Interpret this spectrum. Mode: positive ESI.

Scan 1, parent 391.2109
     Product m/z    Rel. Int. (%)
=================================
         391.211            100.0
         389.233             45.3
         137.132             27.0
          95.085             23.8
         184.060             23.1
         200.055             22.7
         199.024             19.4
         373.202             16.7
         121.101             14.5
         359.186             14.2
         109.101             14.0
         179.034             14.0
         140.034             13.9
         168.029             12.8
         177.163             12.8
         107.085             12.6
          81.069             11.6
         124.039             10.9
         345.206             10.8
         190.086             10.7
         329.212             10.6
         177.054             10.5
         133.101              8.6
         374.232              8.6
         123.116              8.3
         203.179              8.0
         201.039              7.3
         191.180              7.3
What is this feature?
C22H31O6+; most likely C22H30O6 as [M+H]+. No structure assigned. Retention 9.8 min.
Assigned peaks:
- 81.069 C6H9+
- 95.085 C7H11+
- 107.085 C8H11+
- 109.101 C8H13+
- 121.101 C9H13+
- 123.116 C9H15+
- 133.101 C10H13+
- 177.054 C10H9O3+
- 179.034 C9H7O4+
- 191.180 C14H23+
- 199.024 C8H7O6+
- 201.039 C8H9O6+
- 203.179 C15H23+
- 329.212 C21H29O3+ (loss of CH2O3)
- 345.206 C21H29O4+ (loss of CH2O2)
- 359.186 C21H27O5+ (loss of CH4O)
- 373.202 C22H29O5+ (loss of H2O)
- 391.211 precursor

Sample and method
Sample origin: Ircinia (sponge)
Sample: material: frozen sponge tissue; setting: Solomon Islands; method: C18 reversed phase, positive ESI, Bruker ImpactII Qq-TOF; extract: dichloromethane-methanol (1:1)
Data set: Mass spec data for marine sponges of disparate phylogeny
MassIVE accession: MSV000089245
